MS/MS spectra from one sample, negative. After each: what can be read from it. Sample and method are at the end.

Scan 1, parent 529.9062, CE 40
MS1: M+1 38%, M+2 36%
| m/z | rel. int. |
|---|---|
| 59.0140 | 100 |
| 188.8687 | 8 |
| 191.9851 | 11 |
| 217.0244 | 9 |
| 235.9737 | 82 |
Probably not a sample metabolite as such: salt cluster ion, C6H11NO16P2Na5-. Observed at 84 s.

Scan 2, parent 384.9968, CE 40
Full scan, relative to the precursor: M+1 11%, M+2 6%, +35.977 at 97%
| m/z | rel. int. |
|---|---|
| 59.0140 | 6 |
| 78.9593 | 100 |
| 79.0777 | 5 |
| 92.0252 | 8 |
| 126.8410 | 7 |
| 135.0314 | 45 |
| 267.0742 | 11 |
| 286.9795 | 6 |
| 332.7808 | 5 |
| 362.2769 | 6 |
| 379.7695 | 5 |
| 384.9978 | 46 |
Formula candidates: C8H11N4O10P2- (62% of fragment height). Top candidate: [M-H]- of C8H12N4O10P2. Assuming C8H11N4O10P2-: peaks explained: 135.0314 C5H3N4O-, 92.0252 C4H2N3-, 78.9593 O3P-, 59.0140 C2H3O2-. Observed at 84 s.

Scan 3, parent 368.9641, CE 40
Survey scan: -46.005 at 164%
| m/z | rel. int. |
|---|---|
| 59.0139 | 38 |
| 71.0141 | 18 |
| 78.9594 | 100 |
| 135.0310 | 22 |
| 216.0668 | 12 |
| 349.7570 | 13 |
Formula candidates: C6H11O14P2- (78% of fragment height). Assuming C6H11O14P2-: assigned ions: 135.0310 C4H7O5-, 78.9594 O3P-, 71.0141 C3H3O2-, 59.0139 C2H3O2-. Observed at 84 s.

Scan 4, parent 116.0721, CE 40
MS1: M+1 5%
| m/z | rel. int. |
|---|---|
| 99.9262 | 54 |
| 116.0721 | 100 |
Best ion formula, uncertain: C5H10NO2-. Observed at 84 s.

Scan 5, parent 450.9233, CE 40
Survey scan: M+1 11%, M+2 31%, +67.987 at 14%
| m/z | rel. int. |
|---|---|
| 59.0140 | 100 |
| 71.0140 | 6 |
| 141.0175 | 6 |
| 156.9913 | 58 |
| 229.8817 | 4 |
No annotation. Observed at 85 s.

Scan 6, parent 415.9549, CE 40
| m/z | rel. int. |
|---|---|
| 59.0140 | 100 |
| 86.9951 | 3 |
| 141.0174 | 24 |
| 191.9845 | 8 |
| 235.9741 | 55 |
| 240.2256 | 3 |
Probably not a sample metabolite as such: salt cluster ion, C8H14NO10PNaK2-. Observed at 85 s.

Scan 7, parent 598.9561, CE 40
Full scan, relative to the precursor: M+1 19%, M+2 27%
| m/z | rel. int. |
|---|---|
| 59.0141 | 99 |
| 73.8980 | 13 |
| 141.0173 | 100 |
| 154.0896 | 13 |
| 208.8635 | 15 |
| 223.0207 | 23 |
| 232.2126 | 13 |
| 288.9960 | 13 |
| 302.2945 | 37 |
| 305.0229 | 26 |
Probably not a sample metabolite as such: salt cluster ion, C12H21O16PNa3K2-. Observed at 85 s.

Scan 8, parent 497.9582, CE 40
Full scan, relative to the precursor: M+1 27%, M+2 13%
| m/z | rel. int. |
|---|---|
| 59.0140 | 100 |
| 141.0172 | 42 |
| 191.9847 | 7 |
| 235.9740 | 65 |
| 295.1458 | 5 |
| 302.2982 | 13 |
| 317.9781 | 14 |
Probably not a sample metabolite as such: salt cluster ion, C10H17NO12PNa2K2-. Observed at 85 s.

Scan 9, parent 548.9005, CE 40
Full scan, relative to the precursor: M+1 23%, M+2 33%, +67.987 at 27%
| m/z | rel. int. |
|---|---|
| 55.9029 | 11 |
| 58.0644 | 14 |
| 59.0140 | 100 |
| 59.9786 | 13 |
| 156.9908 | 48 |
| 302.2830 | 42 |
Probably not a sample metabolite as such: salt cluster ion, C6H8O14F6P2Na3-. Observed at 85 s.

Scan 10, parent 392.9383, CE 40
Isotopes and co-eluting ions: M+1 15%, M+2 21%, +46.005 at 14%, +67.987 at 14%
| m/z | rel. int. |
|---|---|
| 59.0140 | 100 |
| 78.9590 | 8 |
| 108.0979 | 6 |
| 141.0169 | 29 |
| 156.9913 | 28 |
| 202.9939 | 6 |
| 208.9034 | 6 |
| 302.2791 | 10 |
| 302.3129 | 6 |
Probably not a sample metabolite as such: salt cluster ion, C6H13O11PNaK2-. Observed at 86 s.

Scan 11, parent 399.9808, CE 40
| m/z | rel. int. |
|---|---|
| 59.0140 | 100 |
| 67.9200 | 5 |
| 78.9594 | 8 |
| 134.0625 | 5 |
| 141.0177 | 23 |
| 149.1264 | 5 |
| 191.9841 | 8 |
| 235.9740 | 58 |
Probably not a sample metabolite as such: salt cluster ion, C8H14NO10PNa2K-. Observed at 86 s.

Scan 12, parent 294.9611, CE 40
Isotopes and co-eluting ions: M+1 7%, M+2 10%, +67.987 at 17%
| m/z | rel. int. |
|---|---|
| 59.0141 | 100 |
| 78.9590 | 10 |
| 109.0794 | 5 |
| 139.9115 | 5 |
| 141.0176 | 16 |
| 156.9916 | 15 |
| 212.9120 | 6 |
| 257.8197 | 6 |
Probably not a sample metabolite as such: salt cluster ion, C4H10O9PNaK-. Observed at 86 s.

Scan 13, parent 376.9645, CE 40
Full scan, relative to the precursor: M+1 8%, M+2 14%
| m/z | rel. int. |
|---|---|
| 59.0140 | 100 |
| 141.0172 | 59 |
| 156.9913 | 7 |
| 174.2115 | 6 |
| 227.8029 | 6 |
Probably not a sample metabolite as such: salt cluster ion, C8H13O9Na2K2-. Observed at 87 s.

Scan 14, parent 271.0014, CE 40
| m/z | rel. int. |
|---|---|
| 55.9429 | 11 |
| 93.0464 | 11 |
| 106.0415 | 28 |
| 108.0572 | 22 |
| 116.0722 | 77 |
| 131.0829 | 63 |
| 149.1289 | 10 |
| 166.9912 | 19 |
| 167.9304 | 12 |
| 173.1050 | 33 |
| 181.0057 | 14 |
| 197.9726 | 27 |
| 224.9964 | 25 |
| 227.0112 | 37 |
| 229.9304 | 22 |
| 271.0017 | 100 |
Precursor loses CO2 to 227.0112, CH2O2 to 224.9964. The spectrum may be mixed. Observed at 87 s.

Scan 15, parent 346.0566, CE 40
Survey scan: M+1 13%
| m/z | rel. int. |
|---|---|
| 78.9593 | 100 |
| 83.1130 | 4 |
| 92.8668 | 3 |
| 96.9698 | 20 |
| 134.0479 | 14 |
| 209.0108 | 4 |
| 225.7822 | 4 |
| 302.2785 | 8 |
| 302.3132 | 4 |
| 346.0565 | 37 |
Likely adenosine 5'-monophosphate, Nc1ncnc2c1ncn2C1OC(COP(=O)(O)O)C(O)C1O (C10H14N5O7P, [M-H]-). Observed at 87 s.
Peaks:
  346.0565 = precursor
  134.0479 = C5H4N5- deprotonated adenine
  96.9698 = H2O4P- dihydrogen phosphate
  78.9593 = O3P- metaphosphate
Chance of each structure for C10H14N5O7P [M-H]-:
  adenosine 5'-monophosphate, Nc1ncnc2c1ncn2C1OC(COP(=O)(O)O)C(O)C1O: 84%
  none of these: 16%

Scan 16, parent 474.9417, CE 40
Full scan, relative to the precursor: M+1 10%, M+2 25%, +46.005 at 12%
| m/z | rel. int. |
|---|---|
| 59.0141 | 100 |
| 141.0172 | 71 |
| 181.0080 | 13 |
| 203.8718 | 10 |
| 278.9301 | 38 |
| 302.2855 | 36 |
Probably not a sample metabolite as such: salt cluster ion, C8H16O13PNa2K2-. Observed at 87 s.

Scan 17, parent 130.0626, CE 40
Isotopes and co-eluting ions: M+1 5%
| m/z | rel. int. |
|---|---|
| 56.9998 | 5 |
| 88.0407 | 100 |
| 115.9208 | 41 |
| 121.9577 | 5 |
Likely formula C4H9N3O2 ([M-H]-, ion C4H8N3O2-). This scan alone may not settle the call. Observed at 87 s.
Peaks:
  88.0407 = C3H6NO2- (CH2N2 lost)
Chance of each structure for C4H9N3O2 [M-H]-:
  Creatine, CN(CC(=O)O)C(=N)N: 31%
  3-Guanidinopropionic acid, NC(N)=NCCC(=O)O: 4%
  2-carbamimidamidopropanoic acid, CC(NC(=N)N)C(=O)O: 3%
  none of these: 62%

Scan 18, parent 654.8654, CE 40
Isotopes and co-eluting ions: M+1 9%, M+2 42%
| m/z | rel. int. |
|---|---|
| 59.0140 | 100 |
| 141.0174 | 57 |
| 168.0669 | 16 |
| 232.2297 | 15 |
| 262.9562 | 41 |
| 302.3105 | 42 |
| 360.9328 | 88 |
Probably not a sample metabolite as such: salt cluster ion, C10H12O18ClNa7K-. Observed at 88 s.

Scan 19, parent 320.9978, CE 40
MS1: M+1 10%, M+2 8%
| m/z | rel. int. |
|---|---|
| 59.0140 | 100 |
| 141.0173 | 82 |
Probably not a sample metabolite as such: salt cluster ion, C6H12O10PNa2-. This scan alone may not settle the call. Observed at 88 s.

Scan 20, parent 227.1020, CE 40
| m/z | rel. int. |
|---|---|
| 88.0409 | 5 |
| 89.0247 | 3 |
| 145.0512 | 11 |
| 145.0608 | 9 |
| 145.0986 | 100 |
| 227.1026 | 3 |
Unknown. The spectrum may be mixed. Observed at 88 s.

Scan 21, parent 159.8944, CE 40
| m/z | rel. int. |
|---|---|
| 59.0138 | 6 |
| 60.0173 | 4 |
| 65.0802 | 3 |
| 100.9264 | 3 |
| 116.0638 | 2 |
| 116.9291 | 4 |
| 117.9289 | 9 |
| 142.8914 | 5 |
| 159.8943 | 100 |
Reads as inorganic or metal-containing ion. Observed at 88 s.

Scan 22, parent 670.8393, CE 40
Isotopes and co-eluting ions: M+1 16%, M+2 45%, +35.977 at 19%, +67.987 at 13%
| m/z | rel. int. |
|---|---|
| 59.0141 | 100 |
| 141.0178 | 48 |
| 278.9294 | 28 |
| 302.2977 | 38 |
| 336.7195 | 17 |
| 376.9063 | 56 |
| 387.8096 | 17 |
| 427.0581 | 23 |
Probably not a sample metabolite as such: salt cluster ion, C10H4O10ClF12Na2K2-. Observed at 88 s.

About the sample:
Organism or sample type: Mus musculus
MS platform: Thermo Q Exactive HF hybrid Orbitrap
Study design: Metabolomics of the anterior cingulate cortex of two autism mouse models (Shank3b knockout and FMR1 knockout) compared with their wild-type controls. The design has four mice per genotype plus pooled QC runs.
Material: anterior cingulate cortex
Genotype: Shank3b knockout
Sample metadata: chromatography: Reversed phase; Thermo Hypersil GOLD aQ (100 x 2.1mm,1.9um); treatment: KO; sample source: Anterior Cingulate Cortex
Study: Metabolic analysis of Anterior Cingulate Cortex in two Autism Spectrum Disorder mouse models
